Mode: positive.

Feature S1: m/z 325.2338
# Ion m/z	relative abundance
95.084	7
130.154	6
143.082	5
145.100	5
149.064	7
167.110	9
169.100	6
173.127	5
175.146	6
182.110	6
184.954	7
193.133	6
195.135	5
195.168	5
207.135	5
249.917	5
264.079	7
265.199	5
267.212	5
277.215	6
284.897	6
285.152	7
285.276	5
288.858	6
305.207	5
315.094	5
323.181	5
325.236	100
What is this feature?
Ion formula probably C17H34NaO4+. Another ion of the same compound would help confirm this. Observed at 299 s.

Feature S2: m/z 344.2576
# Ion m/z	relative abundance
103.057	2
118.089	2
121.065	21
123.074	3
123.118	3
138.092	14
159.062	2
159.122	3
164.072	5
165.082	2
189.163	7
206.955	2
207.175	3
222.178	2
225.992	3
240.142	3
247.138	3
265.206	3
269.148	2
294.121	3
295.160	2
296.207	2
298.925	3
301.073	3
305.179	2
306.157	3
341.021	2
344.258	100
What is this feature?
The ion is C22H34NO2+. Observed at 315 s.

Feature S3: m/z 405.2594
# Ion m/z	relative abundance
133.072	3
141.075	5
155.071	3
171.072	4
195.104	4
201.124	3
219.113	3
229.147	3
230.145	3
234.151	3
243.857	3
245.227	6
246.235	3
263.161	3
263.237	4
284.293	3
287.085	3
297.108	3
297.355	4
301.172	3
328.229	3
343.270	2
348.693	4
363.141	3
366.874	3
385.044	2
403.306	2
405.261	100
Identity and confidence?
Ion formula probably C22H38NaO5+. This scan alone may not settle the call. Observed at 335 s.

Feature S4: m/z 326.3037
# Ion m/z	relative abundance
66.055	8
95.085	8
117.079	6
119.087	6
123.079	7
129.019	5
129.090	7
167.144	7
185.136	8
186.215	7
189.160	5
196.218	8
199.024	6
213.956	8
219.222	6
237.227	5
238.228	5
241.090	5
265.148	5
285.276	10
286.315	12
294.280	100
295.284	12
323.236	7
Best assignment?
Main product ions: 294.280 C19H36NO+, 285.276 C18H37O2+, 95.085 C7H11+. Ion formula probably C20H40NO2+. Confidence 0.76. Observed at 419 s.

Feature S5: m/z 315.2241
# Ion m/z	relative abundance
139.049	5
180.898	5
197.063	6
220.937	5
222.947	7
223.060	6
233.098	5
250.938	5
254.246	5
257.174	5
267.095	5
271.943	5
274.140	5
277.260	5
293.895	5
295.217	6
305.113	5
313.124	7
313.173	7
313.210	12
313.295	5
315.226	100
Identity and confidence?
Ion formula probably C14H32N2NaO4+. Another ion of the same compound would help confirm this. Observed at 471 s.

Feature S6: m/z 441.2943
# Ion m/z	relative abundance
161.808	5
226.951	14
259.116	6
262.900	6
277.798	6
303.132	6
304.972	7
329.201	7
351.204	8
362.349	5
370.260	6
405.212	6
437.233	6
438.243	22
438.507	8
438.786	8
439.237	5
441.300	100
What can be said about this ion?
Ion formula probably C26H42NaO4+. This scan alone may not settle the call. Observed at 629 s.

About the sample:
Organism or sample type: Cyanobacteria
MS platform: maXis
Preparation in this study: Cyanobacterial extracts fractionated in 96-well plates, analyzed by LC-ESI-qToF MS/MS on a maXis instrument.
Sample metadata: method: LC-ESI-qToF MS/MS, maXis
Dataset: Cyanobacteria
